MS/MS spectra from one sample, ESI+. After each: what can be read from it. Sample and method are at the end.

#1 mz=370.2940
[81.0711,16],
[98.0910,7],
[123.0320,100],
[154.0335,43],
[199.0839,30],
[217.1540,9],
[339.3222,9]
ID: Tentative composition C21H40NO4+. Retention time: 0.7 min.
Annotated peaks: 123.0320 = C6H5NO2+•

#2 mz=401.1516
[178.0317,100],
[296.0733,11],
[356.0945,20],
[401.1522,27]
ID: [M+H]+ of C21H24N2O4S; best candidate, uncertain: CC(=O)OC1C(=O)N(CCN(C)C)c2ccccc2SC1c1ccc(O)cc1. Class: Benzothiazepines. Retention time: 3.1 min.
Annotated peaks: 401.1522 = C21H25N2O4S+ (precursor); 356.0945 = C19H18NO4S+; 296.0733 = C17H14NO2S+; 178.0317 = C9H8NOS+
Possible structures for C21H24N2O4S [M+H]+ (probability): 0.55 CC(=O)OC1C(=O)N(CCN(C)C)c2ccccc2SC1c1ccc(O)cc1; 0.13 N-Desmethyl Diltiazem, CNCCN1C(=O)C(OC(C)=O)C(c2ccc(OC)cc2)Sc2ccccc21; 0.32 other

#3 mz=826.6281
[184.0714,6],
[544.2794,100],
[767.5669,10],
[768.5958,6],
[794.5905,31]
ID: Tentative composition C47H89NO8P+. Some main peaks are unassigned, so the spectrum may be mixed. Retention time: 21.0 min.

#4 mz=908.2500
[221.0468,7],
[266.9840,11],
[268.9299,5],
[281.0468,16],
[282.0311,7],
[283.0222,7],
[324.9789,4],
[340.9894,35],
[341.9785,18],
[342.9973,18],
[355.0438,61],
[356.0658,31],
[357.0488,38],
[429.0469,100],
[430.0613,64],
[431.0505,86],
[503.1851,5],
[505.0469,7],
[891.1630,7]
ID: Reads as siloxane background ion. This scan alone may not settle the call. Retention time: 23.9 min.

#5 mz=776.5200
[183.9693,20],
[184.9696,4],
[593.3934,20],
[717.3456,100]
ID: Ion formula C42H76NNaO8P+; adduct and structure open. This scan alone may not settle the call. Some main peaks are unassigned, so the spectrum may be mixed. Retention time: 16.3 min.

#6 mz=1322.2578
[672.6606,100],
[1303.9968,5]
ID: Tentative composition C84H166N2NaO6+. This ion alone may not settle the call. Some main peaks are unassigned, so the spectrum may be mixed. Retention time: 25.2 min.

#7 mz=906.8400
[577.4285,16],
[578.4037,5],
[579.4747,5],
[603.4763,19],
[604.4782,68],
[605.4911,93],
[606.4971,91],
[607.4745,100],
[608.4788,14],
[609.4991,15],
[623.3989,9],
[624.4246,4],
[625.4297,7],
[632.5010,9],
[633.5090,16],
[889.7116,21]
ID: Tentative composition C57H112NO6+. This scan alone may not settle the call. Some main peaks are unassigned, so the spectrum may be mixed. Retention time: 28.5 min.

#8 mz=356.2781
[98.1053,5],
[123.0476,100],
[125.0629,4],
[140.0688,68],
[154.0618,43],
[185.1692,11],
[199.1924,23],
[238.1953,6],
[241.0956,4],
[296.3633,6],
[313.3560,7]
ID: Tentative composition C20H38NO4+. Some main peaks are unassigned, so the spectrum may be mixed. Retention time: 12.3 min.

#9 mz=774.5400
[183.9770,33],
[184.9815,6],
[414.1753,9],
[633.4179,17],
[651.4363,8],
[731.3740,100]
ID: Tentative composition C43H78NNaO7P+. This scan alone may not settle the call. Some main peaks are unassigned, so the spectrum may be mixed. Retention time: 21.6 min.

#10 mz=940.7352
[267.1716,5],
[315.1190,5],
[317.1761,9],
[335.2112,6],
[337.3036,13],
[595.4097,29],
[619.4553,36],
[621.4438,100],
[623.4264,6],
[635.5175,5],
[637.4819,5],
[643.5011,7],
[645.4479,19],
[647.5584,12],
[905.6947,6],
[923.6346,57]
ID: Tentative composition C61H98NO6+. Retention time: 25.5 min.

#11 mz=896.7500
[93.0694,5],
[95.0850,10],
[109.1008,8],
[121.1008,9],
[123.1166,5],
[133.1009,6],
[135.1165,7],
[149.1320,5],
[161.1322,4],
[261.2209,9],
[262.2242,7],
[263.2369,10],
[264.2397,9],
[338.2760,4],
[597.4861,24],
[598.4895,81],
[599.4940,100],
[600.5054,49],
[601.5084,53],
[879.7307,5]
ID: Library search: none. No formula scored well. Fragments with one fitting formula: 149.1320 C11H17+, 135.1165 C10H15+, 133.1009 C10H13+, 123.1166 C9H15+, 121.1008 C9H13+, 109.1008 C8H13+, 95.0850 C7H11+, 93.0694 C7H9+. Retention time: 26.2 min.

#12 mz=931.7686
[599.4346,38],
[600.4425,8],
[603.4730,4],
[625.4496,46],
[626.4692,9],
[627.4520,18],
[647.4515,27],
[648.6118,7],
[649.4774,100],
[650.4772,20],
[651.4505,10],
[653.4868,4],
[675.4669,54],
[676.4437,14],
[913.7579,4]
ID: Ion formula C59H104NaO6+; adduct and structure open. This scan alone may not settle the call. Retention time: 27.7 min.

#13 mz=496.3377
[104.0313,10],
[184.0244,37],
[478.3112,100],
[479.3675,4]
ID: Ion formula C24H51NO7P+; adduct and structure open. Some main peaks are unassigned, so the spectrum may be mixed. Retention time: 8.0 min.

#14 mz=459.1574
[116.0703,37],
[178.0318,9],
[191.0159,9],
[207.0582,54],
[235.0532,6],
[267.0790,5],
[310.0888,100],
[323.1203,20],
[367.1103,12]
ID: C23H27N2O6S+; most likely C23H26N2O6S as [M+H]+. No structure assigned. Retention time: 3.5 min.
Annotated peaks: 367.1103 = C20H19N2O3S+; 323.1203 = C19H19N2OS+; 310.0888 = C18H16NO2S+; 207.0582 = C10H11N2OS+; 191.0159 = C10H7O2S+; 178.0318 = C9H8NOS+; 116.0703 = C5H10NO2+
Possible structures for C23H26N2O6S [M+H]+ (probability): 0.22 COC(=O)N(C)CCN1C(=O)C(OC(C)=O)C(c2ccc(OC)cc2)Sc2ccccc21 (in silico); 0.78 other

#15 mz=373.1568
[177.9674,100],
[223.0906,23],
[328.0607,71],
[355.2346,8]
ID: Ion formula C20H25N2O3S+; adduct and structure open. This scan alone may not settle the call. Some main peaks are unassigned, so the spectrum may be mixed. Retention time: 3.6 min.

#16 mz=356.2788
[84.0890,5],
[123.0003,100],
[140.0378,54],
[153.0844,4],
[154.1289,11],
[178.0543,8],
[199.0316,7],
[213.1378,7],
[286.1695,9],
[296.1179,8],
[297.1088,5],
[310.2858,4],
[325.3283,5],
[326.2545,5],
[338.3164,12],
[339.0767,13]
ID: Tentative composition C20H38NO4+. This scan alone may not settle the call. Some main peaks are unassigned, so the spectrum may be mixed. Retention time: 3.0 min.

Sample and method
Source: Homo sapiens
MS platform: LTQ Velos ETD
Method: LC-MS/MS lipidomics positive mode
Clinical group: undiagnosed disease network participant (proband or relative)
Material: blood plasma
Dataset: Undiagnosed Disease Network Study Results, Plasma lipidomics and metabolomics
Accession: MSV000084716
